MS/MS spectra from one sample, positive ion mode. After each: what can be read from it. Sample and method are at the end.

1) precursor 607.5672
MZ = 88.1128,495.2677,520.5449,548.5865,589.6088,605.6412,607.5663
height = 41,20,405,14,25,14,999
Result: Likely inorganic or metal-containing ion. Confidence 0.80. Retention 8.9 min.

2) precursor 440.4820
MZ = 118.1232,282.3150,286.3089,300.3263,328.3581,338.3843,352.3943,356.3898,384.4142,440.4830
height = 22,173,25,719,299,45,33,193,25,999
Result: Ion formula C29H62NO+; adduct and structure open. This scan alone may not settle the call. Confidence 0.96. Retention 9.9 min.
Peaks: 282.3150 = C19H40N+ (loss of C10H22O); 300.3263 = C19H42NO+ (loss of C10H20); 328.3581 = C21H46NO+ (loss of C8H16); 352.3943 = C24H50N+ (loss of C5H12O); 356.3898 = C23H50NO+ (loss of C6H12); 440.4830 = C29H62NO+ precursor

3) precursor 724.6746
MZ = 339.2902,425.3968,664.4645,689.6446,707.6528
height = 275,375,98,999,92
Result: Best ion formula, uncertain: C45H88NO5+. The selected precursor is its M+2 isotope peak. Retention 9.7 min.

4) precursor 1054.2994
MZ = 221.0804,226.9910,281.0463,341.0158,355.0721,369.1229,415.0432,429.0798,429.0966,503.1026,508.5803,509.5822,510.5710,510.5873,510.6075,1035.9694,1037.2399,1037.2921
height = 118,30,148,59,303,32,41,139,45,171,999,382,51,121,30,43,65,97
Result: Likely siloxane background ion. Confidence 0.95. Retention 9.9 min.

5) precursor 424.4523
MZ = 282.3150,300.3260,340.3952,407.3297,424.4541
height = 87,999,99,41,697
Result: Best ion formula, uncertain: C28H58NO+. Confidence 0.70. Retention 9.4 min.
Peaks: 282.3150 = C19H40N+ (loss of C9H18O); 300.3260 = C19H42NO+ (loss of C9H16); 424.4541 = C28H58NO+ precursor

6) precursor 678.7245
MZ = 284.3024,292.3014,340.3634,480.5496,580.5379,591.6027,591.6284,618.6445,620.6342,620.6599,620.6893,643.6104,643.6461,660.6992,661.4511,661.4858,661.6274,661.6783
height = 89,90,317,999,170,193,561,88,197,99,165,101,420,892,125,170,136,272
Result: Likely inorganic or metal-containing ion. Confidence 0.65. Retention 9.5 min.

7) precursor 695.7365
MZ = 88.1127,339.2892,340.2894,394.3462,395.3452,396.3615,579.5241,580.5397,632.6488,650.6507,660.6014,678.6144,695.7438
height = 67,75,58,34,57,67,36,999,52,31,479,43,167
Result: Likely inorganic or metal-containing ion. Confidence 0.80. Retention 8.9 min.

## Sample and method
Species: Mus musculus
Study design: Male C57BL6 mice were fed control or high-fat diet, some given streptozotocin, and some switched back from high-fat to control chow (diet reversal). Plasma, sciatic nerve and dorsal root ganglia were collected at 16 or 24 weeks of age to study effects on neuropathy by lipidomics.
Strain: C57BL/6
Treatment: high-fat diet
Time: 16 weeks of age
Material: dorsal root ganglia
Dataset: Metabolomics Workbench ST000676 - GNPS - Effect of high fat diet and streptozotocin treatment on neuropathy
Repository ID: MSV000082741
